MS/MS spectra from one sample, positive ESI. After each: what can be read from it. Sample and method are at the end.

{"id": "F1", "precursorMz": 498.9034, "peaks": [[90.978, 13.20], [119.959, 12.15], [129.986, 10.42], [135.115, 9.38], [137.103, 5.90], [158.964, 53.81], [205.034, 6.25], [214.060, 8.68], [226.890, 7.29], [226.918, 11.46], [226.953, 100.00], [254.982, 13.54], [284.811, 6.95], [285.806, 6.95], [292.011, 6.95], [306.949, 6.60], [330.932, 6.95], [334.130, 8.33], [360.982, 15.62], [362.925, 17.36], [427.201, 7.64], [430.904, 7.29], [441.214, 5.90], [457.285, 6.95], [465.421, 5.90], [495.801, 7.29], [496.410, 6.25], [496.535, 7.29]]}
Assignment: Reads as inorganic or metal-containing ion. This scan alone may not settle the call. (p = 0.54). tR 9.9 min.

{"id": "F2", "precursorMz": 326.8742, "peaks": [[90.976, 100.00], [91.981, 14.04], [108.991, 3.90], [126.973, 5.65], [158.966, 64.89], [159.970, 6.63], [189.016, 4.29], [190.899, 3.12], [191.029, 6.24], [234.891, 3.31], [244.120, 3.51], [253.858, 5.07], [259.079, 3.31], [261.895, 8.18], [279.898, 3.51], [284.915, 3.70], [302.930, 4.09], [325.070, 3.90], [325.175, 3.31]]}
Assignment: Reads as inorganic or metal-containing ion. (p = 0.80). tR 9.9 min.

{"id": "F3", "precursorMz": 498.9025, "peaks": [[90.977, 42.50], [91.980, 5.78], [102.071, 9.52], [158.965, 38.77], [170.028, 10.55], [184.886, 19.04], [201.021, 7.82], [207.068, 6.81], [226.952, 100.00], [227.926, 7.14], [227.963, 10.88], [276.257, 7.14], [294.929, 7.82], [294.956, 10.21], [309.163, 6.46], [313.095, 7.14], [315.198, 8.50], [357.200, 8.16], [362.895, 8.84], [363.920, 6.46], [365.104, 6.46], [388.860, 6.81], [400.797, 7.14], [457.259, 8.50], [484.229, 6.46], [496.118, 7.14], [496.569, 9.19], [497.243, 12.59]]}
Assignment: Reads as inorganic or metal-containing ion. This scan alone may not settle the call. (p = 0.63). tR 9.9 min.

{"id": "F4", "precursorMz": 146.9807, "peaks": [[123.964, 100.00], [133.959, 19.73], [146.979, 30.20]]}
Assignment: Reads as inorganic or metal-containing ion. (p = 0.80). tR 9.9 min.

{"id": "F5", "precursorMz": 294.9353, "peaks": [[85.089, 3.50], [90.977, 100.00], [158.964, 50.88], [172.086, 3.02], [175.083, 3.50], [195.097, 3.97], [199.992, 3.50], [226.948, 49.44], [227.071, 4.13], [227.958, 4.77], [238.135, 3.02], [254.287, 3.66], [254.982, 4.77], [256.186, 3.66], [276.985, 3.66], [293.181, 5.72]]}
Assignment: Reads as inorganic or metal-containing ion. (p = 0.80). tR 9.9 min.

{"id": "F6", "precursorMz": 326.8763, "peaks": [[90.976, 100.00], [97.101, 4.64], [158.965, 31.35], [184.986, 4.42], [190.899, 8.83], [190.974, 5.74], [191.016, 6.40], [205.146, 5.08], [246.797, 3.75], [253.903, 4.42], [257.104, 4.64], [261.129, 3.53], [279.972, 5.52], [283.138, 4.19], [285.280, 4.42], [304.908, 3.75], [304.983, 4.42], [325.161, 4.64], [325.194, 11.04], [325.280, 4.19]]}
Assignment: Reads as inorganic or metal-containing ion. (p = 0.80). tR 10.0 min.

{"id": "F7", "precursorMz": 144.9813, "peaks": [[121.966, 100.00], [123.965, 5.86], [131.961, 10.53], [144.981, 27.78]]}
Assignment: Reads as inorganic or metal-containing ion. (p = 0.80). tR 10.0 min.

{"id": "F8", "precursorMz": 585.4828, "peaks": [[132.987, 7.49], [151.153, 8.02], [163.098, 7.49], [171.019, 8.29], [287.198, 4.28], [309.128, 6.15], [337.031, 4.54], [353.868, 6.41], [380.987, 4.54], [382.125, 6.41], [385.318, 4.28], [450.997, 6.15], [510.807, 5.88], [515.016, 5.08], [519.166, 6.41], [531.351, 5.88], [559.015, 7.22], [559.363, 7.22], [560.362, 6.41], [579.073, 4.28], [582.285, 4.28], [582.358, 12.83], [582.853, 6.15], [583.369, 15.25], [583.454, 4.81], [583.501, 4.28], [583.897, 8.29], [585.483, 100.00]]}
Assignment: Tentative composition C36H66NaO4+. This scan alone may not settle the call. tR 10.1 min.

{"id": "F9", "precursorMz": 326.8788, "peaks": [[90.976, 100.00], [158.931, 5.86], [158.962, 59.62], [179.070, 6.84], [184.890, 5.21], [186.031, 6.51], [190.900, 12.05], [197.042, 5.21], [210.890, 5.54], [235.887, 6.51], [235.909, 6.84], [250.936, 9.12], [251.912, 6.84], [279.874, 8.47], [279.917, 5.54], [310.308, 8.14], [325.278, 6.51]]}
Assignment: Probably not a sample metabolite as such: salt cluster ion, C2H4O4Cl2F3Na3K+. This scan alone may not settle the call. (p = 0.94). tR 10.1 min.

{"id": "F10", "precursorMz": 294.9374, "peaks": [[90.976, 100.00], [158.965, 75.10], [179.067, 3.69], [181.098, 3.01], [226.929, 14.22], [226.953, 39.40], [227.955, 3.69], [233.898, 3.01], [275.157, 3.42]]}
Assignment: Reads as inorganic or metal-containing ion. (p = 0.80). tR 10.1 min.

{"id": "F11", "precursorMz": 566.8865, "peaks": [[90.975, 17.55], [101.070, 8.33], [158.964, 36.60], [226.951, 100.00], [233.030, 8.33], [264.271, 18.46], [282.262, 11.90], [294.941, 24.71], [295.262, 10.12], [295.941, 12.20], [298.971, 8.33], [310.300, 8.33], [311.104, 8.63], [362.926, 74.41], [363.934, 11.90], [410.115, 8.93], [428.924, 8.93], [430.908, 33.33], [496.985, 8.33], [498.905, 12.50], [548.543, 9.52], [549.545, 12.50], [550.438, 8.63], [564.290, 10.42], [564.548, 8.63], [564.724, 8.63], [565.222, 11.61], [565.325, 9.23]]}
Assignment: Reads as inorganic or metal-containing ion. This scan alone may not settle the call. (p = 0.68). tR 10.1 min.

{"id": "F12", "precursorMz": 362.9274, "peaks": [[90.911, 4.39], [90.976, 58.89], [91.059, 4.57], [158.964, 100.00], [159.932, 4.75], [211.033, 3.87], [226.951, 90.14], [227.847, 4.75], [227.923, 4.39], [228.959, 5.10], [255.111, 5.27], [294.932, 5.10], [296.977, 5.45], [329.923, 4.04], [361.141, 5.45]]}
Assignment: Reads as inorganic or metal-containing ion. (p = 0.80). tR 10.1 min.

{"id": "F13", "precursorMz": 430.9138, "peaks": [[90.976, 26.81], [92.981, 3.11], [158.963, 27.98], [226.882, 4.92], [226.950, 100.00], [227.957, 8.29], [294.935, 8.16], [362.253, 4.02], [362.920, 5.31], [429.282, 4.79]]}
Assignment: Reads as inorganic or metal-containing ion. (p = 0.80). tR 10.1 min.

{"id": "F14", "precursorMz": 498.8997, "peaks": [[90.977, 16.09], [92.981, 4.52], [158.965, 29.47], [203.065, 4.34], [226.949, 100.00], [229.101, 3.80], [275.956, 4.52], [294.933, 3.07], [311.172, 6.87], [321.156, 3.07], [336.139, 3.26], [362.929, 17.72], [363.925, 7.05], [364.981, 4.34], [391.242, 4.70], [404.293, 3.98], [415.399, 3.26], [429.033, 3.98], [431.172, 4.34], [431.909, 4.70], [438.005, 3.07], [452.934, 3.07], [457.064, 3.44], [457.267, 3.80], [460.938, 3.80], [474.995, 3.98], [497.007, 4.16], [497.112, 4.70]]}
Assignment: Reads as inorganic or metal-containing ion. (p = 0.80). tR 10.1 min.

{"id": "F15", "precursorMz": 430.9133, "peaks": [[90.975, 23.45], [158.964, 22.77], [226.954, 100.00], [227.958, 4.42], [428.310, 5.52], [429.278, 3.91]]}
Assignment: Reads as inorganic or metal-containing ion. (p = 0.80). tR 10.2 min.

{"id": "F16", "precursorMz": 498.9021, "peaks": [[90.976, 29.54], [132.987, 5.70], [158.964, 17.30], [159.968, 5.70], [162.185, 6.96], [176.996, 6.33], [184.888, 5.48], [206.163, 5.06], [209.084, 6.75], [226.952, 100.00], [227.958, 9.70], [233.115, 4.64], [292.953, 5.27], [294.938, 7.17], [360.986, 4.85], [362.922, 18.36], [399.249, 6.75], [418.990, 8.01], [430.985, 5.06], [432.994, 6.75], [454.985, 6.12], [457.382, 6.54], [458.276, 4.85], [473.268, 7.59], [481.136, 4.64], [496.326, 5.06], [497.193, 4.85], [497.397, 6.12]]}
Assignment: Reads as inorganic or metal-containing ion. This scan alone may not settle the call. (p = 0.54). tR 10.2 min.

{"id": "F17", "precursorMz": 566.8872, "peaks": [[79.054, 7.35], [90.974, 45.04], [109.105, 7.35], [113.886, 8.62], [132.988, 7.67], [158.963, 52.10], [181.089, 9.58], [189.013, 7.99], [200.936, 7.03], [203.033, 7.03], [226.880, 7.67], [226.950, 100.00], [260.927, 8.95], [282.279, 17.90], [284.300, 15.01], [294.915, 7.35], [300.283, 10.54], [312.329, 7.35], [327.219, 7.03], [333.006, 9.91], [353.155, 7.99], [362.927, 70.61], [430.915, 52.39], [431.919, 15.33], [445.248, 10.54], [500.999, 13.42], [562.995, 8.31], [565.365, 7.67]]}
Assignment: Reads as inorganic or metal-containing ion. This scan alone may not settle the call. (p = 0.68). tR 10.2 min.

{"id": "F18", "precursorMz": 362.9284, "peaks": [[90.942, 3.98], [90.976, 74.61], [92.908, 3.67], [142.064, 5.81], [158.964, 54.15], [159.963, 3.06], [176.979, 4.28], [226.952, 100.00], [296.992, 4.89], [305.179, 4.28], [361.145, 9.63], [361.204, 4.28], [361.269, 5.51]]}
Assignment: Reads as inorganic or metal-containing ion. (p = 0.80). tR 10.2 min.

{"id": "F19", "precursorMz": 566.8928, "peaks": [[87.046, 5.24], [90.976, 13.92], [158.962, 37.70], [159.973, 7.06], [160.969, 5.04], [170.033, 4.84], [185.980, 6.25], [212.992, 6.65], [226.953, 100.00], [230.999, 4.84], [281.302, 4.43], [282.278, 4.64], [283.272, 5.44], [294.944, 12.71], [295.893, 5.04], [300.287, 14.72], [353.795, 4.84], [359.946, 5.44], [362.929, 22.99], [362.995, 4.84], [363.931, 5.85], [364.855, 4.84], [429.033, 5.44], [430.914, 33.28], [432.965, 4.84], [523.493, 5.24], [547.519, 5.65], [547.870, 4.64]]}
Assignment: Reads as inorganic or metal-containing ion. (p = 0.80). tR 10.2 min.

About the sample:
Organism or sample type: Homo sapiens
Instrument: impact
Method: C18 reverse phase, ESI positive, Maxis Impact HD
Clinical group: healthy
Material: feces
Extract: ethanol-water (9:1)
Time: day 24
Title: Malawi Legume Study
Accession: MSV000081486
